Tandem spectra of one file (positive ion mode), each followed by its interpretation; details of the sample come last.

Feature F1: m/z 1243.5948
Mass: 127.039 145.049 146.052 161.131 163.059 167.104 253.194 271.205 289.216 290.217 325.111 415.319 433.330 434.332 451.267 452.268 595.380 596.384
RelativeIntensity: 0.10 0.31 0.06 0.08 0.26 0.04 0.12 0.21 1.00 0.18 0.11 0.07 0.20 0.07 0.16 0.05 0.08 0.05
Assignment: Tentatively CC1CCC2(OC1)OC1CC3C4CCC5CC(OC6OC(CO)C(O)C(OC7OC(CO)C(OC8OC(CO)C(O)C(OC9OC(CO)C(O)C(O)C9O)C8OC8OC(CO)C(O)C(O)C8O)C(O)C7O)C6O)C(O)CC5(C)C4CCC3(C)C1C2C or a related isomer (C57H94O29, [M+H]+). RT = 3.2 min.
Fragment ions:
  127.039 C6H7O3+
  145.049 C6H9O4+
  161.131 C12H17+
  163.059 C6H11O5+
  253.194 C19H25+
  271.205 C19H27O+
  289.216 C19H29O2+
  325.111 C12H21O10+
  415.319 C27H43O3+
  433.330 C27H45O4+
  451.267 C25H39O7+

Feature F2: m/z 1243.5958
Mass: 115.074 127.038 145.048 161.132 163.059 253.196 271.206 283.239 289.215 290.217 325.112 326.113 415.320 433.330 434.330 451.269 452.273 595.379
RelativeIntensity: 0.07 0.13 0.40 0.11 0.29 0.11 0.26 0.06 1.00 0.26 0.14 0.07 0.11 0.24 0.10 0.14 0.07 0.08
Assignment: Tentatively CC1CCC2(OC1)OC1CC3C4CCC5CC(OC6OC(CO)C(O)C(OC7OC(CO)C(OC8OC(CO)C(O)C(OC9OC(CO)C(O)C(O)C9O)C8OC8OC(CO)C(O)C(O)C8O)C(O)C7O)C6O)C(O)CC5(C)C4CCC3(C)C1C2C or a related isomer (C57H94O29, [M+H]+). RT = 3.2 min.
Fragment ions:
  115.074 C6H11O2+
  127.038 C6H7O3+
  145.048 C6H9O4+
  161.132 C12H17+
  163.059 C6H11O5+
  253.196 C19H25+
  271.206 C19H27O+
  283.239 C21H31+
  289.215 C19H29O2+
  325.112 C12H21O10+
  415.320 C27H43O3+
  433.330 C27H45O4+
  451.269 C25H39O7+

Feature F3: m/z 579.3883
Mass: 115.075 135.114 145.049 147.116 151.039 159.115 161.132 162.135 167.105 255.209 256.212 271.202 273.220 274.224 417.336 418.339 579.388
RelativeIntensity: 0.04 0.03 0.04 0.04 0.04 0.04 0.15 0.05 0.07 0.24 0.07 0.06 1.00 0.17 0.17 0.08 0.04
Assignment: [M+H]+ of C33H54O8; probably Timosaponin a1, CC1CCC2(OC1)OC1CC3C4CCC5CC(OC6OC(CO)C(O)C(O)C6O)CCC5(C)C4CCC3(C)C1C2C or a near isomer. RT = 3.4 min.
Ranked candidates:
  Timosaponin a1, CC1CCC2(OC1)OC1CC3C4CCC5CC(OC6OC(CO)C(O)C(O)C6O)CCC5(C)C4CCC3(C)C1C2C as [M+H]+, p=0.20
  Asparagoside B, CC(CCC1(O)OC2CC3C4CCC5CC(O)CCC5(C)C4CCC3(C)C2C1C)COC1OC(CO)C(O)C(O)C1O as [M+H-H2O]+, p=0.07
  none of these, p=0.73
Fragment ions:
  161.132 C12H17+
  255.209 C19H27+
  273.220 C19H29O+
  417.336 C27H45O3+
  579.388 precursor

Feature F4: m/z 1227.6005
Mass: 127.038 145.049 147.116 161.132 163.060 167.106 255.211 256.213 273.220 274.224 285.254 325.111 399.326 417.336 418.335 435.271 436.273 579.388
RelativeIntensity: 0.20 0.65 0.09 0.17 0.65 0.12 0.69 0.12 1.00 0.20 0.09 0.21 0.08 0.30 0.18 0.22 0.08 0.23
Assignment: Tentatively CC(CCC1(O)OC2CC3C4CCC5CC(OC6OC(CO)C(OC7OC(CO)C(O)C(OC8OC(CO)C(O)C(O)C8O)C7OC7OC(CO)C(O)C(O)C7O)C(O)C6O)CCC5(C)C4CCC3(C)C2C1C)COC1OC(CO)C(O)C(O)C1O or a related isomer (C57H96O29, [M+H-H2O]+). RT = 3.5 min.
Fragment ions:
  127.038 C6H7O3+
  145.049 C6H9O4+
  147.116 C11H15+
  161.132 C12H17+
  163.060 C6H11O5+
  167.106 C10H15O2+
  255.211 C19H27+
  273.220 C19H29O+
  325.111 C12H21O10+
  399.326 C27H43O2+
  417.336 C27H45O3+
  435.271 C25H39O6+

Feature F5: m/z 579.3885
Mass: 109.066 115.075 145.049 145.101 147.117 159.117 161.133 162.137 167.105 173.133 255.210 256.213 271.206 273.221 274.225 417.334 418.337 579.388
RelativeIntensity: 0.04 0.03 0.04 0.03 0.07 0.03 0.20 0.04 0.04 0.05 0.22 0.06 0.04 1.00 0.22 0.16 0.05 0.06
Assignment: [M+H]+ of C33H54O8; probably Timosaponin a1, CC1CCC2(OC1)OC1CC3C4CCC5CC(OC6OC(CO)C(O)C(O)C6O)CCC5(C)C4CCC3(C)C1C2C or a near isomer. RT = 3.5 min.
Ranked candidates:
  Timosaponin a1, CC1CCC2(OC1)OC1CC3C4CCC5CC(OC6OC(CO)C(O)C(O)C6O)CCC5(C)C4CCC3(C)C1C2C as [M+H]+, p=0.20
  Asparagoside B, CC(CCC1(O)OC2CC3C4CCC5CC(O)CCC5(C)C4CCC3(C)C2C1C)COC1OC(CO)C(O)C(O)C1O as [M+H-H2O]+, p=0.07
  none of these, p=0.73
Fragment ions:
  145.049 C6H9O4+
  147.117 C11H15+
  161.133 C12H17+
  167.105 C10H15O2+
  173.133 C13H17+
  255.210 C19H27+
  273.221 C19H29O+
  417.334 C27H45O3+
  579.388 precursor

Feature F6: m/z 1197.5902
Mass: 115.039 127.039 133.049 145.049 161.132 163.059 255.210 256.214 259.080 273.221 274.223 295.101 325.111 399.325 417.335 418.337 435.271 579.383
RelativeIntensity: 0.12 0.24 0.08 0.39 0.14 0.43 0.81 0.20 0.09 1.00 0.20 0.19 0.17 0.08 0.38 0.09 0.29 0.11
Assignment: Best ion formula, uncertain: C56H91O27+. The selected precursor is its M+2 isotope peak. RT = 3.5 min

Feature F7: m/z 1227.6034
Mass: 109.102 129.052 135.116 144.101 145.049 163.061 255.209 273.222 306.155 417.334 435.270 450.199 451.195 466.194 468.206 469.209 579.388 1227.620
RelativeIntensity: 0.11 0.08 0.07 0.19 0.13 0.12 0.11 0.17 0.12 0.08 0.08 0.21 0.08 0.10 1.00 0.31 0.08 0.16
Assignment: Best ion formula, uncertain: C57H95O28+. RT = 3.5 min.
Ranked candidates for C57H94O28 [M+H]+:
  Polianthoside c, CC1CCC2(OC1)OC1CC3C4CCC5CC(OC6OC(CO)C(OC7OC(CO)C(O)C(OC8OC(CO)C(O)C(O)C8O)C7OC7OC(CO)C(O)C(OC8OC(CO)C(O)C(O)C8O)C7O)C(O)C6O)CCC5(C)C4CCC3(C)C1C2C, p=0.06
  Trigoneoside XIIIa, CC(CCC1(O)OC2CC3C4CC=C5CC(OC6OC(CO)C(OC7OC(CO)C(O)C(OC8OC(CO)C(O)C(O)C8O)C7O)C(O)C6OC6OC(C)C(O)C(O)C6O)CCC5(C)C4CCC3(C)C2C1C)COC1OC(CO)C(O)C(O)C1O, p=0.04
  CC1CCC2(OC1)OC1CC3C4CCC5CC(OC6OC(CO)C(OC7OC(CO)C(O)C(OC8OC(CO)C(OC9OC(C)C(O)C(O)C9O)C(O)C8O)C7OC7OC(CO)C(O)C(O)C7O)C(O)C6O)C(O)CC5(C)C4CCC3(C)C1C2C, p=0.04
  CC(CCC1(O)OC2CC3C4CC=C5CC(OC6OC(CO)C(OC7OC(CO)C(O)C(OC8OC(C)C(O)C(O)C8O)C7OC7OC(CO)C(O)C(O)C7O)C(O)C6O)CCC5(C)C4CCC3(C)C2C1C)COC1OC(CO)C(O)C(O)C1O, p=0.04
  CC1CCC2(OC1)OC1CC3C4CCC5CC(OC6OC(CO)C(OC7OC(CO)C(OC8OC(C)C(O)C(O)C8O)C(O)C7O)C(O)C6OC6OC(CO)C(O)C(OC7OC(CO)C(O)C(O)C7O)C6O)C(O)CC5(C)C4CCC3(C)C1C2C, p=0.04
  none of these, p=0.78
Fragment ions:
  109.102 C8H13+
  135.116 C10H15+
  145.049 C6H9O4+
  163.061 C6H11O5+
  255.209 C19H27+
  273.222 C19H29O+
  417.334 C27H45O3+
  451.195 C23H31O9+

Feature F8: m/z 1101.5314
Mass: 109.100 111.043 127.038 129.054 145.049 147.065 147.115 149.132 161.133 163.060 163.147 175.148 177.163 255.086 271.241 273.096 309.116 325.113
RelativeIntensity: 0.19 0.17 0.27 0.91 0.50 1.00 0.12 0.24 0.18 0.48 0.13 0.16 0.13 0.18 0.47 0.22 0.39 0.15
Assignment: Tentatively C=CC(C)(CCC=C(C)CCC=C(C)CCC=C(C)COC1OC(COC2OC(C)C(O)C(O)C2O)C(O)C(O)C1OC1OC(CO)C(O)C(O)C1O)OC1OC(CO)C(OC2OC(CO)C(O)C(O)C2O)C(O)C1O or a related isomer (C50H84O26, [M+H]+). Likely class: Prenol lipids. RT = 3.6 min.
Ranked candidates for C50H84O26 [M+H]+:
  C=CC(C)(CCC=C(C)CCC=C(C)CCC=C(C)COC1OC(COC2OC(C)C(O)C(O)C2O)C(O)C(O)C1OC1OC(CO)C(O)C(O)C1O)OC1OC(CO)C(O)C(O)C1OC1OC(CO)C(O)C(O)C1O, p=0.20
  Capsianoside III, C=CC(C)(CCC=C(C)CCC=C(C)CCC=C(C)COC1OC(CO)C(O)C(O)C1OC1OC(COC2OC(C)C(O)C(O)C2O)C(O)C(O)C1O)OC1OC(CO)C(O)C(O)C1OC1OC(CO)C(O)C(O)C1O, p=0.17
  C=CC(C)(CCC=C(C)CCC=C(C)CCC=C(C)COC1OC(COC2OC(C)C(O)C(O)C2O)C(O)C(O)C1OC1OC(CO)C(O)C(O)C1O)OC1OC(CO)C(OC2OC(CO)C(O)C(O)C2O)C(O)C1O, p=0.05
  C=CC(C)(CCC=C(C)CCC=C(C)C(O)CC=C(C)COC1OC(COC2OC(C)C(O)C(O)C2O)C(OC2OC(C)C(O)C(O)C2O)C(O)C1O)OC1OC(CO)C(O)C(O)C1OC1OC(CO)C(O)C(O)C1O, p=0.04
  none of these, p=0.54
Fragment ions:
  109.100 C8H13+
  111.043 C6H7O2+
  127.038 C6H7O3+
  129.054 C6H9O3+
  145.049 C6H9O4+
  147.065 C6H11O4+
  147.115 C11H15+
  149.132 C11H17+
  161.133 C12H17+
  163.060 C6H11O5+
  163.147 C12H19+
  175.148 C13H19+
  177.163 C13H21+
  255.086 C12H15O6+
  271.241 C20H31+
  273.096 C12H17O7+
  309.116 C12H21O9+
  325.113 C12H21O10+

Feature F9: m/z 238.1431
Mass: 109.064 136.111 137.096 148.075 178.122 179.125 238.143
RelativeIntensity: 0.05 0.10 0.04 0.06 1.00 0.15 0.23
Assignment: Likely formula C13H19NO3 ([M+H]+, ion C13H20NO3+). RT = 4.3 min.
Fragment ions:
  109.064 C7H9O+
  136.111 C9H14N+
  148.075 C9H10NO+ (C4H10O2 lost)
  178.122 C11H16NO+ (C2H4O2 lost)
  238.143 precursor

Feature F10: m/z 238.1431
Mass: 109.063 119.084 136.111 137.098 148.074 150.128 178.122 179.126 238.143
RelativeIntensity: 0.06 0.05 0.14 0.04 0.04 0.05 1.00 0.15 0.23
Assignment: Likely formula C13H19NO3 ([M+H]+, ion C13H20NO3+). RT = 4.4 min.
Fragment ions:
  109.063 C7H9O+
  119.084 C9H11+
  136.111 C9H14N+
  148.074 C9H10NO+ (C4H10O2 lost)
  150.128 C10H16N+ (C3H4O3 lost)
  178.122 C11H16NO+ (C2H4O2 lost)
  238.143 precursor

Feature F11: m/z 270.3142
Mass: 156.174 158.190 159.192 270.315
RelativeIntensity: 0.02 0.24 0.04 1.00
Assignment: Likely Dimethyldioctylammonium, CCCCCCCC[N+](C)(C)CCCCCCCC (C18H40N, [M]+). RT = 5.4 min.
Ranked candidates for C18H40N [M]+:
  Dimethyldioctylammonium, CCCCCCCC[N+](C)(C)CCCCCCCC, p=0.83
  none of these, p=0.17
Fragment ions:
  156.174 C10H22N+
  158.190 C10H24N+
  270.315 precursor

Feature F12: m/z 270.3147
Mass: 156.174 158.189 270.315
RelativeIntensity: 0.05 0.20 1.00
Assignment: [M]+ of C18H40N; best candidate, uncertain: Dimethyldioctylammonium, CCCCCCCC[N+](C)(C)CCCCCCCC. Likely class: Organonitrogen compounds. RT = 5.4 min.
Ranked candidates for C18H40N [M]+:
  Dimethyldioctylammonium, CCCCCCCC[N+](C)(C)CCCCCCCC, p=0.61
  none of these, p=0.39
Fragment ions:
  156.174 C10H22N+
  158.189 C10H24N+
  270.315 precursor

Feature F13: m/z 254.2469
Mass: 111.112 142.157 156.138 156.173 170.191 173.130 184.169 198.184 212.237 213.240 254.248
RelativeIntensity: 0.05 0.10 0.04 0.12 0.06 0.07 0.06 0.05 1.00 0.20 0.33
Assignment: Likely formula C16H31NO ([M+H]+, ion C16H32NO+). RT = 6.5 min.
Fragment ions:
  142.157 C9H20N+
  156.138 C9H18NO+ (C7H14 lost)
  170.191 C11H24N+ (C5H8O lost)
  184.169 C11H22NO+ (C5H10 lost)
  198.184 C12H24NO+ (C4H8 lost)
  212.237 C14H30N+ (C2H2O lost)
  254.248 precursor

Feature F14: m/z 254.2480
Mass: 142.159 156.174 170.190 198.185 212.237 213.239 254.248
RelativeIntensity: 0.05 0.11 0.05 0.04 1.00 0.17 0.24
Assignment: Likely formula C16H31NO ([M+H]+, ion C16H32NO+). RT = 6.5 min.
Fragment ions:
  142.159 C9H20N+
  156.174 C10H22N+ (C6H10O lost)
  170.190 C11H24N+ (C5H8O lost)
  212.237 C14H30N+ (C2H2O lost)
  254.248 precursor

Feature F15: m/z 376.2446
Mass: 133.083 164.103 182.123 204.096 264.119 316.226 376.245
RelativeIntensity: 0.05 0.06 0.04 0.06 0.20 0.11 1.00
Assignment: Likely formula C20H35NO4 ([M+Na]+, ion C20H35NNaO4+). RT = 6.7 min.
Fragment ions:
  164.103 C8H15NNaO+
  264.119 C12H19NNaO4+
  376.245 precursor

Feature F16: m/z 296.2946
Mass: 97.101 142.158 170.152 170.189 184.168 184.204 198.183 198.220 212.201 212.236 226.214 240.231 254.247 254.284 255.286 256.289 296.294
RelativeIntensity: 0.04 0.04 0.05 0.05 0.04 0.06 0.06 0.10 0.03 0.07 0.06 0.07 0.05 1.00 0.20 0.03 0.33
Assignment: Likely formula C19H37NO ([M+H]+, ion C19H38NO+). RT = 7.5 min.
Ranked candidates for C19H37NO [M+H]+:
  CCCCCCCCC=CCCCCCCCNC(C)=O (in silico), p=0.19
  none of these, p=0.81
Fragment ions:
  97.101 C7H13+
  142.158 C9H20N+
  170.189 C11H24N+
  184.204 C12H26N+
  198.183 C12H24NO+ (C7H14 lost)
  198.220 C13H28N+ (C6H10O lost)
  212.236 C14H30N+ (C5H8O lost)
  226.214 C14H28NO+ (C5H10 lost)
  240.231 C15H30NO+ (C4H8 lost)
  254.247 C16H32NO+ (C3H6 lost)
  254.284 C17H36N+ (C2H2O lost)
  296.294 precursor

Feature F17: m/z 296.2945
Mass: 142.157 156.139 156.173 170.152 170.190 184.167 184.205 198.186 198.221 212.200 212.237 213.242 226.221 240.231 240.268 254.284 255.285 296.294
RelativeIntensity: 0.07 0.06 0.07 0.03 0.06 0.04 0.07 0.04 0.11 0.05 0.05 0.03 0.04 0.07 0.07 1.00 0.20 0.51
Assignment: Likely formula C19H37NO ([M+H]+, ion C19H38NO+). RT = 7.5 min.
Ranked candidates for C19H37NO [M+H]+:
  CCCCCCCCC=CCCCCCCCNC(C)=O (in silico), p=0.19
  none of these, p=0.81
Fragment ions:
  156.139 C9H18NO+
  170.190 C11H24N+
  184.205 C12H26N+
  198.221 C13H28N+ (C6H10O lost)
  212.200 C13H26NO+ (C6H12 lost)
  212.237 C14H30N+ (C5H8O lost)
  240.231 C15H30NO+ (C4H8 lost)
  240.268 C16H34N+ (C3H4O lost)
  254.284 C17H36N+ (C2H2O lost)
  296.294 precursor

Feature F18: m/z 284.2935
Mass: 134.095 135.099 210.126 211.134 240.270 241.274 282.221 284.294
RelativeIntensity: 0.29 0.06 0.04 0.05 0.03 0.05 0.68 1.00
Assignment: Best ion formula, uncertain: C18H38NO+. RT = 7.6 min

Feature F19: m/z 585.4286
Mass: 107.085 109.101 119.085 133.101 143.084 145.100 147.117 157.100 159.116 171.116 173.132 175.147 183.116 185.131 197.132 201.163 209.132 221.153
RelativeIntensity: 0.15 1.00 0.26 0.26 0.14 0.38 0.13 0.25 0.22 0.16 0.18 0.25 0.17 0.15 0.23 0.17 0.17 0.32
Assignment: Likely formula C40H56O3 ([M+H]+, ion C40H57O3+). RT = 7.9 min.
Ranked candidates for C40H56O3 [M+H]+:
  Antheraxanthin, CC(C=CC=C(C)C=CC1=C(C)CC(O)CC1(C)C)=CC=CC=C(C)C=CC=C(C)C=CC12OC1(C)CC(O)CC2(C)C, p=0.24
  capsanthin, CC(C=CC=C(C)C=CC(=O)C1(C)CC(O)CC1(C)C)=CC=CC=C(C)C=CC=C(C)C=CC1=C(C)CC(O)CC1(C)C, p=0.21
  CC(=O)CCCC(C)(C)C(=O)C=CC(C)=CC=CC(C)=CC=CC=C(C)C=CC=C(C)C=CC12OC1(C)CCCC2(C)C, p=0.04
  none of these, p=0.51
Fragment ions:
  107.085 C8H11+
  109.101 C8H13+
  119.085 C9H11+
  133.101 C10H13+
  143.084 C11H11+
  145.100 C11H13+
  147.117 C11H15+
  157.100 C12H13+
  159.116 C12H15+
  171.116 C13H15+
  173.132 C13H17+
  175.147 C13H19+
  183.116 C14H15+
  185.131 C14H17+
  197.132 C15H17+
  201.163 C15H21+
  209.132 C16H17+
  221.153 C14H21O2+

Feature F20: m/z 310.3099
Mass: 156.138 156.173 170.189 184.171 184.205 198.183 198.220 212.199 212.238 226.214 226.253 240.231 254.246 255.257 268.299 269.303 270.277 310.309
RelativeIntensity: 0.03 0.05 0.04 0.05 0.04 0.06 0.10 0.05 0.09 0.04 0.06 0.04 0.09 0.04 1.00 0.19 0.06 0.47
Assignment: Likely formula C20H39NO ([M+H]+, ion C20H40NO+). A better scan would help confirm this. RT = 8.0 min.
Fragment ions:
  184.205 C12H26N+
  198.183 C12H24NO+
  198.220 C13H28N+
  212.199 C13H26NO+ (C7H14 lost)
  212.238 C14H30N+ (C6H10O lost)
  226.214 C14H28NO+ (C6H12 lost)
  226.253 C15H32N+ (C5H8O lost)
  254.246 C16H32NO+ (C4H8 lost)
  268.299 C18H38N+ (C2H2O lost)
  270.277 C17H36NO+ (C3H4 lost)
  310.309 precursor

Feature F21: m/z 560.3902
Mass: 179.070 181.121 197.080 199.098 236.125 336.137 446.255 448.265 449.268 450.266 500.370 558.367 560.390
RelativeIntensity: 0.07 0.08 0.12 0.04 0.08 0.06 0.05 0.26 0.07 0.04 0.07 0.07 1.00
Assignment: Likely formula C31H55NO6 ([M+Na]+, ion C31H55NNaO6+). A better scan would help confirm this. RT = 8.3 min.
Fragment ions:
  179.070 C10H11O3+
  197.080 C10H13O4+
  199.098 C10H15O4+
  448.265 C23H39NNaO6+
  500.370 C29H51NNaO4+ (C2H4O2 lost)
  560.390 precursor

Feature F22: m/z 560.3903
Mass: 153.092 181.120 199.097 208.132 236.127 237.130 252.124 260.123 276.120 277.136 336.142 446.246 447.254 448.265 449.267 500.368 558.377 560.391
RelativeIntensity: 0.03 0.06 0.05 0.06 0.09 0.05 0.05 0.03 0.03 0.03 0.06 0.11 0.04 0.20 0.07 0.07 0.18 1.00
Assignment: Likely formula C31H55NO6 ([M+Na]+, ion C31H55NNaO6+). A better scan would help confirm this. RT = 8.3 min.
Fragment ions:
  181.120 C9H18NaO2+
  199.097 C10H15O4+
  208.132 C12H18NO2+
  236.127 C13H18NO3+
  252.124 C13H18NO4+
  276.120 C13H19NNaO4+
  336.142 C15H23NNaO6+
  448.265 C23H39NNaO6+
  500.368 C29H51NNaO4+ (C2H4O2 lost)
  560.391 precursor

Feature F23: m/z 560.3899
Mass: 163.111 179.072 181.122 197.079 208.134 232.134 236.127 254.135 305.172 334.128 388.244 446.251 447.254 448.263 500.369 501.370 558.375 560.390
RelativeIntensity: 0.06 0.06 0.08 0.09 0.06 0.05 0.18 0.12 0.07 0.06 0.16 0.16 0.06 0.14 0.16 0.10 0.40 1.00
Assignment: Likely formula C31H55NO6 ([M+Na]+, ion C31H55NNaO6+). RT = 8.3 min.
Fragment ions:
  163.111 C11H15O+
  181.122 C11H17O2+
  208.134 C12H18NO2+
  232.134 C14H18NO2+
  236.127 C13H18NO3+
  254.135 C11H21NNaO4+
  334.128 C15H21NNaO6+
  388.244 C21H35NNaO4+
  446.251 C23H37NNaO6+
  448.263 C23H39NNaO6+
  500.369 C29H51NNaO4+ (C2H4O2 lost)
  560.390 precursor

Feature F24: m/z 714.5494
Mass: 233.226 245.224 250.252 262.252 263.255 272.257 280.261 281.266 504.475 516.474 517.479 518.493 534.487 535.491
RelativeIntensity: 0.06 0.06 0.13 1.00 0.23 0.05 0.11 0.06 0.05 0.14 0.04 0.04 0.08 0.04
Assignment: Tentatively the lipid HexCer 34:2;O3 (C40H75NO9, [M+H]+). RT = 8.7 min.
Fragment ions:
  233.226 C17H29+
  245.224 C18H29+
  250.252 C17H32N+
  262.252 C18H32N+
  272.257 C16H34NO2+
  280.261 C18H34NO+
  504.475 C33H62NO2+
  534.487 C34H64NO3+

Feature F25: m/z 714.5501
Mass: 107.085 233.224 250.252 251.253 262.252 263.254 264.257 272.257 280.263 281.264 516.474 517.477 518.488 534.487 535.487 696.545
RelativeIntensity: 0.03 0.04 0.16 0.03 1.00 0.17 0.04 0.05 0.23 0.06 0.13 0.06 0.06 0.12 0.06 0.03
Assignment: Tentatively the lipid HexCer 34:2;O3 (C40H75NO9, [M+H]+). RT = 8.7 min.
Fragment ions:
  250.252 C17H32N+
  262.252 C18H32N+
  272.257 C16H34NO2+
  280.263 C18H34NO+
  516.474 C34H62NO2+
  518.488 C34H64NO2+
  534.487 C34H64NO3+
  535.487 C38H63O+

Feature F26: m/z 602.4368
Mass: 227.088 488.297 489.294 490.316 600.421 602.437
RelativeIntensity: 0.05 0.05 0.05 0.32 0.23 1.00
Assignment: Best ion formula, uncertain: C34H61NNaO6+. RT = 8.9 min.
Fragment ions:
  227.088 C9H16NaO5+
  488.297 C26H43NNaO6+
  490.316 C26H45NNaO6+
  602.437 precursor

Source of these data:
Sample origin: Capsicum annuum
Acquired on: maXis
Study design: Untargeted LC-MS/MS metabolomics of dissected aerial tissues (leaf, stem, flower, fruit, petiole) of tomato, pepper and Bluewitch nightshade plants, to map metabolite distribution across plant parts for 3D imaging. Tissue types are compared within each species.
Method: maXis QTOF, C18, positive mode
Material: dry fruit
Data set: 3D Nightshade MaXis
